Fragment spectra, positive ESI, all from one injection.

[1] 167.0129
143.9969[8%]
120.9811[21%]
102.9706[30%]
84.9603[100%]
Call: Reads as inorganic or metal-containing ion. Retention time: 267 s.

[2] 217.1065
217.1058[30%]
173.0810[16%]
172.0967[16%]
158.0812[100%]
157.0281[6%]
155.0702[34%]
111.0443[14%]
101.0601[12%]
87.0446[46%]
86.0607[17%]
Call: [M+Na]+ of C9H14N4O; best candidate, uncertain: Azimexon, CC(C)(N1CC1C#N)N1CC1C(N)=O. The call may need more than this one scan. Retention time: 267 s.
Ranked candidates for C9H14N4O [M+Na]+: Azimexon, CC(C)(N1CC1C#N)N1CC1C(N)=O, p=0.54; not listed, p=0.46

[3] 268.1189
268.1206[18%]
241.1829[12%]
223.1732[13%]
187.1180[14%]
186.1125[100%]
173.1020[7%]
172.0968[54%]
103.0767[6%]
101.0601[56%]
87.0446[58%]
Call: Candidate ion formulas, none certain: C13H18NO5+, score 0.40. By mass alone: 101.0601 C5H9O2+, 87.0446 C4H7O2+. Retention time: 267 s.

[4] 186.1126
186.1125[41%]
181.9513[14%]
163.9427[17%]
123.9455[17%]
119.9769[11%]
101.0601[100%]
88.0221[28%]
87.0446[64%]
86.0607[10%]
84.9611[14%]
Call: Tentative composition C9H16NO3+. Retention time: 268 s.

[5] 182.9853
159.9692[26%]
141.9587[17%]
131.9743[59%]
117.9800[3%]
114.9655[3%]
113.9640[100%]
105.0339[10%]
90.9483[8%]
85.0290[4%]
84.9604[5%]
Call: Reads as inorganic or metal-containing ion. Retention time: 270 s.

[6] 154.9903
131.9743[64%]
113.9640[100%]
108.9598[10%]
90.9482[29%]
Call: Reads as inorganic or metal-containing ion. Retention time: 271 s.

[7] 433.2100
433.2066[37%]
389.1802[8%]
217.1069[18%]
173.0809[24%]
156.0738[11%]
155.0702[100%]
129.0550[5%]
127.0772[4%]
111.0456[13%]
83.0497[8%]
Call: By mass alone: 129.0550 C6H9O3+, 83.0497 C5H7O+. Retention time: 273 s.

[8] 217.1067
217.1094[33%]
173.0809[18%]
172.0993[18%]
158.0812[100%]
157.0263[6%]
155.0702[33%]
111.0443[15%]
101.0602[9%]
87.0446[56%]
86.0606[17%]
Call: [M+Na]+ of C9H14N4O; best candidate, uncertain: Azimexon, CC(C)(N1CC1C#N)N1CC1C(N)=O. The call may need more than this one scan. Retention time: 273 s.
Ranked candidates for C9H14N4O [M+Na]+: Azimexon, CC(C)(N1CC1C#N)N1CC1C(N)=O, p=0.52; not listed, p=0.48

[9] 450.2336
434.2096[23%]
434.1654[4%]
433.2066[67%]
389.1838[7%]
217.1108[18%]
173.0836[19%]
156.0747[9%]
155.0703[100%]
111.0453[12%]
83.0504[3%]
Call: Likely 1,4,7,14,17,20-hexaoxacyclohexacosane-8,13,21,26-tetrone, O=C1CCCCC(=O)OCCOCCOC(=O)CCCCC(=O)OCCOCCO1 (C20H32O10, [M+NH4]+). Likely class: Carboxylic acids and derivatives. Retention time: 276 s.
Ranked candidates for C20H32O10 [M+NH4]+: 1,4,7,14,17,20-hexaoxacyclohexacosane-8,13,21,26-tetrone, O=C1CCCCC(=O)OCCOCCOC(=O)CCCCC(=O)OCCOCCO1, p=0.73; not listed, p=0.27

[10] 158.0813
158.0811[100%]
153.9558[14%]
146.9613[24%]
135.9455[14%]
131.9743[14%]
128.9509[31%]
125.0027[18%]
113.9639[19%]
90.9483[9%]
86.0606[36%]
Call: Reads as inorganic or metal-containing ion. This scan alone may not settle the call. Retention time: 276 s.

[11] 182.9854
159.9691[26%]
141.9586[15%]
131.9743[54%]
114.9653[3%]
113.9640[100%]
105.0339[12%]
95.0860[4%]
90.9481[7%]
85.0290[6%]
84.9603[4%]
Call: Reads as inorganic or metal-containing ion. Retention time: 276 s.

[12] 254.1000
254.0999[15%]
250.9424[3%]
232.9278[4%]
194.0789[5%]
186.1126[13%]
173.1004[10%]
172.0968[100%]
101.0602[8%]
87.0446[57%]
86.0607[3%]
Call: [M+Na]+ of C10H17NO5; best candidate, uncertain: 2-[acetyl(2-acetyloxyethyl)amino]ethyl acetate, CC(=O)OCCN(CCOC(C)=O)C(C)=O. Retention time: 277 s.
Ranked candidates for C10H17NO5 [M+Na]+: 2-[acetyl(2-acetyloxyethyl)amino]ethyl acetate, CC(=O)OCCN(CCOC(C)=O)C(C)=O, p=0.65; not listed, p=0.35

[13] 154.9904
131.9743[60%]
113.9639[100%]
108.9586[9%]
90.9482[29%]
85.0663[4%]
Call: Reads as inorganic or metal-containing ion. Retention time: 278 s.

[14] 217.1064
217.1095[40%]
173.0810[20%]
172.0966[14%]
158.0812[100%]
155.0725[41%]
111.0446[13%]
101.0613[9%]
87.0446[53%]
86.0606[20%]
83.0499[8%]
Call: [M+Na]+ of C9H14N4O; best candidate, uncertain: Azimexon, CC(C)(N1CC1C#N)N1CC1C(N)=O. The call may need more than this one scan. Retention time: 279 s.
Ranked candidates for C9H14N4O [M+Na]+: Azimexon, CC(C)(N1CC1C#N)N1CC1C(N)=O, p=0.54; not listed, p=0.46

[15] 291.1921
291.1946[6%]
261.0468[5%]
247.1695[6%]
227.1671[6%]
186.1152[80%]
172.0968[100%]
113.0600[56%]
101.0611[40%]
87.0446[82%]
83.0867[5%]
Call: Tentative composition C16H28NaO3+. Another ion of the same compound would help confirm this. Some main peaks are unassigned, so the spectrum may be mixed. Retention time: 279 s.

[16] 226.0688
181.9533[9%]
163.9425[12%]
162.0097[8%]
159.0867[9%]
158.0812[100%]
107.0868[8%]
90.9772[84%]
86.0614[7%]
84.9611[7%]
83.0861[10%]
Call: Unassigned. Retention time: 279 s.

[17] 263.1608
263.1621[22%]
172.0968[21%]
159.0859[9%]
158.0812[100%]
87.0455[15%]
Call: Tentative composition C11H23N2O5+. Retention time: 280 s.
Ranked candidates: NCCOCCOCCNC(=O)CCCC(=O)O as [M+H]+, p=0.06; 2-(butanoylamino)-5-ethoxy-5-oxopentanoic acid, CCCC(=O)NC(CCC(=O)OCC)C(=O)O as [M+NH4]+, p=0.06; not listed, p=0.88

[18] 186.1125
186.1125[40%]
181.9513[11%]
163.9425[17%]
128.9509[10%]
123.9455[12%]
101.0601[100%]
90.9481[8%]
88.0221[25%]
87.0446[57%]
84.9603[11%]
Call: Tentative composition C9H16NO3+. Retention time: 280 s.

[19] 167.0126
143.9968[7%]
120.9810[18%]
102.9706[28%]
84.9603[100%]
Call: Reads as inorganic or metal-containing ion. Retention time: 282 s.

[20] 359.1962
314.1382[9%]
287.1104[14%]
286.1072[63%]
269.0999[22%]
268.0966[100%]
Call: Tentative composition C20H27N2O4+. Some main peaks are unassigned, so the spectrum may be mixed. Retention time: 283 s.

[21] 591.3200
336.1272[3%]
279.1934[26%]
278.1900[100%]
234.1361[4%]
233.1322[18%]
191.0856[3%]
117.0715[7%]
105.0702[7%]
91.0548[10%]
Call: Tentative composition C38H43N2O4+. Retention time: 283 s.

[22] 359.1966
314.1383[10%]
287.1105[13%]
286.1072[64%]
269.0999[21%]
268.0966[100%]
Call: Tentative composition C20H27N2O4+. Some main peaks are unassigned, so the spectrum may be mixed. Retention time: 288 s.

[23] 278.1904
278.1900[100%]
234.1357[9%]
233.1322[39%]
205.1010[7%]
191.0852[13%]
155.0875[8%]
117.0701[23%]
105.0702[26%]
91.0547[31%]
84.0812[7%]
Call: The ion is C20H24N+. Likely class: Dibenzocycloheptenes. Retention time: 288 s.

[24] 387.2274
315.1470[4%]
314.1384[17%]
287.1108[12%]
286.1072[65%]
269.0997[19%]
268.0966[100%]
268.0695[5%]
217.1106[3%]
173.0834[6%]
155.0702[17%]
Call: Candidate ion formulas, none certain: C22H31N2O4+, score 0.22. Retention time: 289 s.

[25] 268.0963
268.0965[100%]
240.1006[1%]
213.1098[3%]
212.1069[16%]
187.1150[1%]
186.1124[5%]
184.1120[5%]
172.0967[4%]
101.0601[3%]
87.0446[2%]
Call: The ion is C16H14NO3+. This scan alone may not settle the call. Retention time: 290 s.
Ranked candidates for C16H15NO4 [M+H-H2O]+: Coumarin 343, O=C(O)c1cc2cc3c4c(c2oc1=O)CCCN4CCC3, p=0.30; not listed, p=0.70

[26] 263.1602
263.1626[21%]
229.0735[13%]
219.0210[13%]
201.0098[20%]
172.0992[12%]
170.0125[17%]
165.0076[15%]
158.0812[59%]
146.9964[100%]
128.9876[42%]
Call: Tentative composition C11H23N2O5+. This scan alone may not settle the call. Some main peaks are unassigned, so the spectrum may be mixed. Retention time: 291 s.

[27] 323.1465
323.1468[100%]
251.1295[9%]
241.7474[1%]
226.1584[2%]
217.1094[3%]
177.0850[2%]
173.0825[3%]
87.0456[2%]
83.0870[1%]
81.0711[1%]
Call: Tentative composition C15H24NaO6+. This scan alone may not settle the call. Retention time: 291 s.

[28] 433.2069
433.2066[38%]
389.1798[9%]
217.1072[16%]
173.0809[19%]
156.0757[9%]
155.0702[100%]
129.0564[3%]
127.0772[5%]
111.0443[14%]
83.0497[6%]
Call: [M+H]+ of C20H32O10; best candidate, uncertain: 1,4,7,14,17,20-hexaoxacyclohexacosane-8,13,21,26-tetrone, O=C1CCCCC(=O)OCCOCCOC(=O)CCCCC(=O)OCCOCCO1. Retention time: 293 s.
Ranked candidates for C20H32O10 [M+H]+: 1,4,7,14,17,20-hexaoxacyclohexacosane-8,13,21,26-tetrone, O=C1CCCCC(=O)OCCOCCOC(=O)CCCCC(=O)OCCOCCO1, p=0.67; not listed, p=0.33

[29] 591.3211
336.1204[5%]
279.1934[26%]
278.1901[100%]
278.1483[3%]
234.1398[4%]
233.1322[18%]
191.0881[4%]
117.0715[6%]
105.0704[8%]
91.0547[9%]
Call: Tentative composition C38H43N2O4+. Retention time: 294 s.

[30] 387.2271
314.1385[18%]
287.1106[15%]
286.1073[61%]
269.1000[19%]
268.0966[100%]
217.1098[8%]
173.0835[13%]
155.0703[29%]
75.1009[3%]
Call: Candidate ion formulas, none certain: C22H31N2O4+, score 0.20. Retention time: 295 s.

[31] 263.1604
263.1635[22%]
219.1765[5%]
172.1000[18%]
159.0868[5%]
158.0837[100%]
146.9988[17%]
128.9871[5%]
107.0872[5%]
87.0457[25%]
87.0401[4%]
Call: Tentative composition C11H23N2O5+. This scan alone may not settle the call. Retention time: 297 s.

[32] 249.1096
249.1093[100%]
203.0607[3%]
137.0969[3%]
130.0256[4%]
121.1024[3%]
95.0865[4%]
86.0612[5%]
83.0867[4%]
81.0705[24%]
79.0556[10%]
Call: Tentative composition C12H18NaO4+. Retention time: 299 s.

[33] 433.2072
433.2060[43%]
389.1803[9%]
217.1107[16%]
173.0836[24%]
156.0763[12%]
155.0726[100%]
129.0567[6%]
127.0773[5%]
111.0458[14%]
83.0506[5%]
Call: Tentative composition C20H33O10+. This scan alone may not settle the call. Some main peaks are unassigned, so the spectrum may be mixed. Retention time: 299 s.

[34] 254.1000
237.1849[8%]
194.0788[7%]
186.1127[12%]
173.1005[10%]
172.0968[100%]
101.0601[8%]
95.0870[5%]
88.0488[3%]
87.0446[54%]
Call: Likely formula C10H17NO5 ([M+Na]+, ion C10H17NNaO5+). This scan alone may not settle the call. Retention time: 301 s.
Ranked candidates for C10H17NO5 [M+Na]+: 2-[acetyl(2-acetyloxyethyl)amino]ethyl acetate, CC(=O)OCCN(CCOC(C)=O)C(C)=O, p=0.27; not listed, p=0.73

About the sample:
Instrument: Q-Exactive
Method: Q-Exactive LC-MS/MS
Run type: pooled QC
Data set: 3D-Maize I
